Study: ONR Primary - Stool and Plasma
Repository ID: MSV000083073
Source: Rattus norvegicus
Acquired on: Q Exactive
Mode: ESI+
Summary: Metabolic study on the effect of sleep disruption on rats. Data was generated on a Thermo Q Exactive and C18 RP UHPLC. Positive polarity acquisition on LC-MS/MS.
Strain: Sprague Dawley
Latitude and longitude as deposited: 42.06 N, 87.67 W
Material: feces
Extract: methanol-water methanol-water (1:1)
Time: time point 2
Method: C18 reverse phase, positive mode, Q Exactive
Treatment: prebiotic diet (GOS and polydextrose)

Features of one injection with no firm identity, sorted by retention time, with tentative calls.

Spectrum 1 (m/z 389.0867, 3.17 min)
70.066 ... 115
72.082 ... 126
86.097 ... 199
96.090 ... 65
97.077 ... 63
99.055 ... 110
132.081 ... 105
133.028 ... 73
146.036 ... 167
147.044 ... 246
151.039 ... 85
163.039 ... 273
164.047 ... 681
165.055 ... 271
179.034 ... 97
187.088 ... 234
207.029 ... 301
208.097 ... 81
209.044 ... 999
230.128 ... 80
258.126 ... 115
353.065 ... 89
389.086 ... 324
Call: Low-mass fragments fit 132.081 C9H10N+, 99.055 C4H7N2O+, 97.077 C5H9N2+, 86.097 C5H12N+. Possible markers: 86.097 (leucine or isoleucine immonium). Formula: undetermined. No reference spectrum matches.

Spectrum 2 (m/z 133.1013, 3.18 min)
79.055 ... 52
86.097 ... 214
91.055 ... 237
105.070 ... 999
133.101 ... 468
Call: Neutral losses: C2H4 to 105.070, C3H6 to 91.055. Low-mass fragments fit 105.070 C8H9+, 91.055 C7H7+. Possible markers: 91.055 (benzyl or tropylium). Formula: undetermined. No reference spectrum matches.

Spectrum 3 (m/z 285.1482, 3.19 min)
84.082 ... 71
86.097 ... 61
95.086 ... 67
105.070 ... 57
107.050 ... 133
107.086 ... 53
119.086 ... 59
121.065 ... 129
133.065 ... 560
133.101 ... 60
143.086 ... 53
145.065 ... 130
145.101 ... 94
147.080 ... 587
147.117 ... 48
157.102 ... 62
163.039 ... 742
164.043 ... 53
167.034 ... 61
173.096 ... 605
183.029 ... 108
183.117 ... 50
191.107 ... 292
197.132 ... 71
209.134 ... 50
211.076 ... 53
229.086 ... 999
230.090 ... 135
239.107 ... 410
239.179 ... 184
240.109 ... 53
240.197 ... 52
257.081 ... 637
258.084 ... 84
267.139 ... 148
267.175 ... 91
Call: Ion C18H21O3+, likely [M+H]+ of C18H20O3; structure open. Confidence 0.73.
Assigned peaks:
95.086 C7H11+
105.070 C8H9+
107.050 C7H7O+
107.086 C8H11+
119.086 C9H11+
121.065 C8H9O+
133.065 C9H9O+
133.101 C10H13+
143.086 C11H11+
145.065 C10H9O+
145.101 C11H13+
147.080 C10H11O+
147.117 C11H15+
157.102 C12H13+
163.039 C9H7O3+
173.096 C12H13O+
183.117 C14H15+
191.107 C12H15O2+ (C6H6O lost)
197.132 C15H17+ (C3H4O3 lost)
211.076 C14H11O2+ (C4H10O lost)
229.086 C14H13O3+ (C4H8 lost)
239.107 C16H15O2+ (C2H6O lost)
267.139 C18H19O2+ (H2O lost)
Structure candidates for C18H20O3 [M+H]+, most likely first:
CC1c2cc(CCCO)ccc2OC1c1ccc(O)cc1: 0.11
other: 0.89

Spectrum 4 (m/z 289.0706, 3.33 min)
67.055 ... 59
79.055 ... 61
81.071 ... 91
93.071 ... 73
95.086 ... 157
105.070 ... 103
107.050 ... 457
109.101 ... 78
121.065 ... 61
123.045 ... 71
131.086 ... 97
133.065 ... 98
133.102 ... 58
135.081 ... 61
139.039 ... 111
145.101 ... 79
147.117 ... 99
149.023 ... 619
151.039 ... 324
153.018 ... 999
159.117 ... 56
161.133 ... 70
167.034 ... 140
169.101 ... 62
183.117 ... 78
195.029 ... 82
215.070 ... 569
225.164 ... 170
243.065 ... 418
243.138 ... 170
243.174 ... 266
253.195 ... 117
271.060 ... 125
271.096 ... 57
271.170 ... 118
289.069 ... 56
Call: Tentatively Dihydrokaempferol, O=C1c2c(O)cc(O)cc2OC(c2ccc(O)cc2)C1O (C15H12O6, [M+H]+). Confidence 0.53.
Assigned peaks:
67.055 C5H7+
79.055 C6H7+
93.071 C7H9+
105.070 C8H9+
107.050 C7H7O+
121.065 C8H9O+
123.045 C7H7O2+
133.065 C9H9O+
139.039 C7H7O3+
149.023 C8H5O3+
151.039 C8H7O3+
153.018 C7H5O4+
167.034 C8H7O4+
195.029 C9H7O5+ (C6H6O lost)
215.070 C13H11O3+ (C2H2O3 lost)
243.065 C14H11O4+ (CH2O2 lost)
271.060 C15H11O5+ (H2O lost)
289.069 precursor
Structure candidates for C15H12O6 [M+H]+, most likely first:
Dihydrokaempferol, O=C1c2c(O)cc(O)cc2OC(c2ccc(O)cc2)C1O: 0.53
other: 0.47

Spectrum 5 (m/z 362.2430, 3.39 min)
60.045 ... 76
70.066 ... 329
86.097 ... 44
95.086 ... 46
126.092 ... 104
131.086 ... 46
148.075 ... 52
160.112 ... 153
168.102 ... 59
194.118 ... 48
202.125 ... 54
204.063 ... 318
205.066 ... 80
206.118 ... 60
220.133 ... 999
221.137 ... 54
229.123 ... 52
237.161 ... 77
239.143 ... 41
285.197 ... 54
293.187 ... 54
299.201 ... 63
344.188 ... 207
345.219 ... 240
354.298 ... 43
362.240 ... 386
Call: Tentative composition C20H32N3O3+. Confidence 0.76.
Assigned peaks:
60.045 C2H6NO+
70.066 C4H8N+
86.097 C5H12N+
95.086 C7H11+
126.092 C7H12NO+
131.086 C10H11+
160.112 C11H14N+
168.102 C9H14NO2+
194.118 C11H16NO2+
206.118 C12H16NO2+
220.133 C13H18NO2+
229.123 C15H17O2+
237.161 C13H21N2O2+
239.143 C17H19O+
285.197 C18H25N2O+ (C2H7NO2 lost)
293.187 C16H25N2O3+ (C4H7N lost)
345.219 C20H29N2O3+ (NH3 lost)

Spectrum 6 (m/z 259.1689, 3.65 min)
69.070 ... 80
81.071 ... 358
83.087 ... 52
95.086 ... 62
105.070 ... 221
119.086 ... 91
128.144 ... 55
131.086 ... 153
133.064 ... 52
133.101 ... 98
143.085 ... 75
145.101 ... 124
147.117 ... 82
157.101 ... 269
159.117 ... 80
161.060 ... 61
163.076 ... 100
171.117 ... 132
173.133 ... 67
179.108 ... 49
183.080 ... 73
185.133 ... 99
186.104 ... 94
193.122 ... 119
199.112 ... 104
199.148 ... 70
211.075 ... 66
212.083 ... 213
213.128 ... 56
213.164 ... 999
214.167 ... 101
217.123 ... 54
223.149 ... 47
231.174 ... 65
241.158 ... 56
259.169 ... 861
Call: Ion C17H23O2+, likely [M+H]+ of C17H22O2; structure open. Confidence 0.71.
Assigned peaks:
69.070 C5H9+
81.071 C6H9+
83.087 C6H11+
95.086 C7H11+
105.070 C8H9+
119.086 C9H11+
131.086 C10H11+
133.064 C9H9O+
133.101 C10H13+
143.085 C11H11+
145.101 C11H13+
147.117 C11H15+
157.101 C12H13+
159.117 C12H15+
161.060 C10H9O2+ (C7H14 lost)
163.076 C10H11O2+ (C7H12 lost)
171.117 C13H15+ (C4H8O2 lost)
173.133 C13H17+ (C4H6O2 lost)
179.108 C11H15O2+ (C6H8 lost)
185.133 C14H17+ (C3H6O2 lost)
193.122 C12H17O2+ (C5H6 lost)
199.112 C14H15O+ (C3H8O lost)
199.148 C15H19+ (C2H4O2 lost)
213.128 C15H17O+ (C2H6O lost)
213.164 C16H21+ (CH2O2 lost)
217.123 C14H17O2+ (C3H6 lost)
223.149 C17H19+ (2 H2O lost)
231.174 C16H23O+ (CO lost)
241.158 C17H21O+ (H2O lost)
259.169 precursor
Structure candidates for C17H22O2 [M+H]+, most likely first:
C=C1CCC2C(OC(=O)C23CC3C)C2C(=C)CCC12: 0.13
C=C1CCC2C(=CCC)C(=O)OC2C2C(=C)CCC12: 0.04
other: 0.83

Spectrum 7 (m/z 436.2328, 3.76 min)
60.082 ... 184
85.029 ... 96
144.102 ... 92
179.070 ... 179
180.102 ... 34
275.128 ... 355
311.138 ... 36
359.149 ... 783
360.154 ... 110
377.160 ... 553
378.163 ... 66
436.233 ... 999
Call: Ion C23H34NO7+, likely [M+H]+ of C23H33NO7; structure open. Confidence 0.76.
Assigned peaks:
60.082 C3H10N+
85.029 C4H5O2+
144.102 C7H14NO2+
179.070 C10H11O3+
180.102 C10H14NO2+
275.128 C16H19O4+
359.149 C20H23O6+ (C3H11NO lost)
377.160 C20H25O7+ (C3H9N lost)
436.233 precursor

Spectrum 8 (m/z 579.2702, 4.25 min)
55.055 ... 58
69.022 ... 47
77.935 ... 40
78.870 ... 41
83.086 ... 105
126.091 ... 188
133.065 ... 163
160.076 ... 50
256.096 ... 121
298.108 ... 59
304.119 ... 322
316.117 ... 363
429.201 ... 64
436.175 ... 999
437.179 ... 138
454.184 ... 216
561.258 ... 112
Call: Low-mass fragments fit 126.091 C7H12NO+, 83.086 C6H11+. Formula: undetermined. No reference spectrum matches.

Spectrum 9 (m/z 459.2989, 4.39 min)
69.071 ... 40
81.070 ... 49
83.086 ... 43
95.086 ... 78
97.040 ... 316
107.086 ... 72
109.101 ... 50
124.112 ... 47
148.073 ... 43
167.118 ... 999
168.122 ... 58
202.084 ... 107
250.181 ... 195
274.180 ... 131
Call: Low-mass fragments fit 167.118 C9H15N2O+, 109.101 C8H13+, 107.086 C8H11+, 97.040 C4H5N2O+, 95.086 C7H11+. Formula: undetermined. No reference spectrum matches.

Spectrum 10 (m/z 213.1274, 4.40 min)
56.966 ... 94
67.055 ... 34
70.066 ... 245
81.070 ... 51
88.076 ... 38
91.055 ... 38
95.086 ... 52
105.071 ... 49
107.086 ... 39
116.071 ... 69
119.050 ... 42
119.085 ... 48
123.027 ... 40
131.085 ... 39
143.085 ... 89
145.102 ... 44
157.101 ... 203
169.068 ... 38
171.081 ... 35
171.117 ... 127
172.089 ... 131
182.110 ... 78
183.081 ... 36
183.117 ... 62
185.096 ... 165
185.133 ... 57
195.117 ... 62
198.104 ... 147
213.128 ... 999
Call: Neutral losses: H2O to 195.117, C2H4 to 185.096, CH2O to 183.117, C2H2O to 171.117. Low-mass fragments fit 171.117 C13H15+, 157.101 C12H13+, 145.102 C11H13+, 143.085 C11H11+, 131.085 C10H11+, 119.085 C9H11+, 107.086 C8H11+, 91.055 C7H7+, 81.070 C6H9+. Possible markers: 91.055 (benzyl or tropylium). Formula: undetermined. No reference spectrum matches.

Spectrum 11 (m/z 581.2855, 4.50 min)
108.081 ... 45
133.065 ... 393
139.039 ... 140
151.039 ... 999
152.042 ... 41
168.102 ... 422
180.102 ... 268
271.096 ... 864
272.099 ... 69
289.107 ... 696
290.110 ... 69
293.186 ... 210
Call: Low-mass fragments fit 139.039 C7H7O3+. Ranked ion formulas (unconfirmed): C32H41N2O8+ (score 0.48, explains 88%). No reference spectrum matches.

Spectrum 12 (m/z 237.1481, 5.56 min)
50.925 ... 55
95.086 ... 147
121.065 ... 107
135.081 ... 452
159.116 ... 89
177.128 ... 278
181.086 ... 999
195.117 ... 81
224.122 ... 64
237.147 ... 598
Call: Neutral losses: C4H8 to 181.086, C2H4O2 to 177.128. Ranked ion formulas (unconfirmed): C14H21O3+ (score 0.83, explains 73%). Under C14H21O3+: assigned ions: 181.086 C10H13O3+, 177.128 C12H17O+, 159.116 C12H15+, 135.081 C9H11O+, 121.065 C8H9O+, 95.086 C7H11+. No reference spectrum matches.

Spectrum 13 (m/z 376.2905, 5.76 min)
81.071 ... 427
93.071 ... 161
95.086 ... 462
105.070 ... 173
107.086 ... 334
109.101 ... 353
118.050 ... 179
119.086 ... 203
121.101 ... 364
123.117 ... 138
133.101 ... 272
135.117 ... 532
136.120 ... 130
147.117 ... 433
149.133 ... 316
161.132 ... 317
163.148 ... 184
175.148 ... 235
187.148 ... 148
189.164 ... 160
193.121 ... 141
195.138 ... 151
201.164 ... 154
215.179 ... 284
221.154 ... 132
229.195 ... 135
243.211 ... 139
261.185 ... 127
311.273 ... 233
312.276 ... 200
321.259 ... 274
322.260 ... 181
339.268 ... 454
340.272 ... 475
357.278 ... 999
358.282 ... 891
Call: Neutral losses: H2O to 358.282, 3 H2O to 322.260, CH2O2 + H2O to 312.276. Low-mass fragments fit 161.132 C12H17+, 149.133 C11H17+, 147.117 C11H15+, 135.117 C10H15+, 133.101 C10H13+, 123.117 C9H15+, 121.101 C9H13+, 119.086 C9H11+, 118.050 C4H8NO3+, 109.101 C8H13+, 107.086 C8H11+, 105.070 C8H9+, 95.086 C7H11+. Formula: undetermined. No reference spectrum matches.

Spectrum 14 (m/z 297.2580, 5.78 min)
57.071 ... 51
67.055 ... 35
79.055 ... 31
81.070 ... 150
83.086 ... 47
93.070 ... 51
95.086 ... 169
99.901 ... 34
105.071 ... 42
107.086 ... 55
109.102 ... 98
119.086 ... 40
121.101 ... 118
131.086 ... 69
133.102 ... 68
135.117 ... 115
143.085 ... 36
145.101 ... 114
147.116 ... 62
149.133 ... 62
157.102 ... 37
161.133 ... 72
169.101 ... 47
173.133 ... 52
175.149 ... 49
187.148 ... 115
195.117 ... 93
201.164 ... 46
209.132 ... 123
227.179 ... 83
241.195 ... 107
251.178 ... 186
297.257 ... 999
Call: The ion is C22H33+. Confidence 0.94.
Assigned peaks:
57.071 C4H9+
67.055 C5H7+
79.055 C6H7+
81.070 C6H9+
83.086 C6H11+
93.070 C7H9+
95.086 C7H11+
105.071 C8H9+
107.086 C8H11+
109.102 C8H13+
119.086 C9H11+
121.101 C9H13+
131.086 C10H11+
133.102 C10H13+
135.117 C10H15+
145.101 C11H13+
147.116 C11H15+
149.133 C11H17+
157.102 C12H13+
161.133 C12H17+
169.101 C13H13+
173.133 C13H17+
175.149 C13H19+
187.148 C14H19+
201.164 C15H21+ (C7H12 lost)
227.179 C17H23+ (C5H10 lost)
241.195 C18H25+ (C4H8 lost)
297.257 precursor

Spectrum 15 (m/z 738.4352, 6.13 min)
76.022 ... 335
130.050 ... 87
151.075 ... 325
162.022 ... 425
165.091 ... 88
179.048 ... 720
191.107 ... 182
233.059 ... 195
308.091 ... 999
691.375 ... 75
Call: Low-mass fragments fit 165.091 C10H13O2+, 130.050 C5H8NO3+. Formula: undetermined. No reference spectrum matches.

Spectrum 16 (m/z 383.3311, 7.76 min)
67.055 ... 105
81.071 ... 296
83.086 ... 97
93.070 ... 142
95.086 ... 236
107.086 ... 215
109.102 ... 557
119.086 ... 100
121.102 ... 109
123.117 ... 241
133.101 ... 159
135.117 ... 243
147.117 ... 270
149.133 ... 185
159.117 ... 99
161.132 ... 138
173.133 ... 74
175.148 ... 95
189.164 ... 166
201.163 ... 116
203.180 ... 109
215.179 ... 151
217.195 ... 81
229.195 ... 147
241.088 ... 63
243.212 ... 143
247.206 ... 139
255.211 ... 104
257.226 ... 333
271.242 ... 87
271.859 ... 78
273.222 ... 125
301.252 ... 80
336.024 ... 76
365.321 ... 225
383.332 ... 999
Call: Tentative composition C27H43O+. Confidence 0.87.
Assigned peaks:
67.055 C5H7+
81.071 C6H9+
83.086 C6H11+
93.070 C7H9+
95.086 C7H11+
107.086 C8H11+
109.102 C8H13+
119.086 C9H11+
121.102 C9H13+
123.117 C9H15+
133.101 C10H13+
135.117 C10H15+
147.117 C11H15+
149.133 C11H17+
159.117 C12H15+
161.132 C12H17+
173.133 C13H17+
175.148 C13H19+
189.164 C14H21+
201.163 C15H21+
203.180 C15H23+
215.179 C16H23+
217.195 C16H25+
229.195 C17H25+
243.212 C18H27+
247.206 C17H27O+
255.211 C19H27+
257.226 C19H29+
271.242 C20H31+
273.222 C19H29O+
301.252 C21H33O+ (C6H10 lost)
365.321 C27H41+ (H2O lost)
383.332 precursor
